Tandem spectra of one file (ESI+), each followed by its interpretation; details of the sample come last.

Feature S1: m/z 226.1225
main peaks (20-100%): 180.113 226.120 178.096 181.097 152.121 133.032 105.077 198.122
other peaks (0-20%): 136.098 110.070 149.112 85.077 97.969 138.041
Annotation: Neutral losses: C2H2O3 to 152.121. Fragments with one fitting formula: 136.098 C5H14NO3+. Retention time: 1.5 min.

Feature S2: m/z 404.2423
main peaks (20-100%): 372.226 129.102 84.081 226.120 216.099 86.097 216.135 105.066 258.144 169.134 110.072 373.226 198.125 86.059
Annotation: Fragments with one fitting formula: 169.134 C9H17N2O+, 105.066 C3H9N2O2+, 86.097 C5H12N+, 86.059 C4H8NO+, 84.081 C5H10N+. Often a marker: 86.097 (leucine or isoleucine immonium), 84.081 (lysine or pipecolate immonium); isomers are possible. Retention time: 2.3 min.

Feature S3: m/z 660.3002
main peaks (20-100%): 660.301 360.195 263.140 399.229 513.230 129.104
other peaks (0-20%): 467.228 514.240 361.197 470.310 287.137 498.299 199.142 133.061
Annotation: Ion C33H43N5NaO8+, likely [M+Na]+ of C33H43N5O8; structure open. Another ion of the same compound would help confirm this. Retention time: 2.9 min.
Peaks: m/z 133.061 C4H9N2O3+; m/z 199.142 C8H20N2NaO2+; m/z 287.137 C14H20N2NaO3+; m/z 660.301 C33H43N5NaO8+ precursor

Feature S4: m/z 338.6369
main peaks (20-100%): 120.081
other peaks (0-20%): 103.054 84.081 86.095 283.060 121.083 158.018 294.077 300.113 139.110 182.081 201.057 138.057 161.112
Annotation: Fragments with one fitting formula: 120.081 C8H10N+, 103.054 C8H7+, 84.081 C5H10N+. Often a marker: 120.081 (phenylalanine immonium), 84.081 (lysine or pipecolate immonium); isomers are possible. Retention time: 3.0 min.

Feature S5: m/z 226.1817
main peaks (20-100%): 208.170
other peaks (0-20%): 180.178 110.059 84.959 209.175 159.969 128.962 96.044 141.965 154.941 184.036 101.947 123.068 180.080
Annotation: Composition C13H24NO2+; not identified further. This scan alone may not settle the call. Retention time: 4.3 min.
Peaks: m/z 110.059 C6H8NO+; m/z 208.170 C13H22NO+

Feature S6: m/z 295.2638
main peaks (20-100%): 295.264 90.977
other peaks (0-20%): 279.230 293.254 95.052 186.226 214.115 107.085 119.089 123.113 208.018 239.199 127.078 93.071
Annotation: Fragments with one fitting formula: 107.085 C8H11+. Retention time: 6.8 min.

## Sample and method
Organism or sample type: Prevotella denticola
Instrument: maXis
Sample: strain: Prevotella denticola DNF00960; medium: fecal culture medium with bile salts; method: polar C18 reverse phase, positive ESI, maXis Q-ToF; extract: methanol; material: bacterial culture; time: 72 h anaerobic incubation
Title: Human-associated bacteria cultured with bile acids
